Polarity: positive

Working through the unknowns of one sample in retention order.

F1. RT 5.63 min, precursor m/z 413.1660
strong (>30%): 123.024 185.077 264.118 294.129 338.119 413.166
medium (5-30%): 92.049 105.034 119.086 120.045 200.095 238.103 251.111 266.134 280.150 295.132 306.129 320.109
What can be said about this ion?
Small ions: 119.086 C9H11+, 92.049 C6H6N+. No formula scored well. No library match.

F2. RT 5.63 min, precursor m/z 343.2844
strong (>30%): 81.070 [C6H9+] 95.086 [C7H11+] 105.034 [C7H5O+] 163.075
medium (5-30%): 67.055 [C5H7+] 69.070 [C5H9+] 83.086 [C6H11+] 86.097 107.086 [C8H11+] 109.101 [C8H13+] 121.101 [C9H13+] 123.117 [C9H15+] 135.044 135.117 [C10H15+] 164.079 198.072 261.221 [C18H29O+ (C2H10O3 lost)] 279.232 [C18H31O2+ (C2H8O2 lost)]
Annotation?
Ion formula C20H39O4+; adduct and structure open. (p = 0.98)

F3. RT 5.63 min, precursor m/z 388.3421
strong (>30%): 86.097 [C5H12N+] 123.044 [C7H7O2+] 163.075
medium (5-30%): 69.070 [C5H9+] 81.070 [C6H9+] 89.060 95.086 [C7H11+] 109.101 [C8H13+] 121.101 [C9H13+] 123.081 [C8H11O+] 123.117 [C9H15+] 165.091 [C10H13O2+] 169.086 [C9H13O3+] 177.091 188.071 191.107 331.220 355.285
Which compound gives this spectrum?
Ion formula probably C22H46NO4+. (p = 0.57)
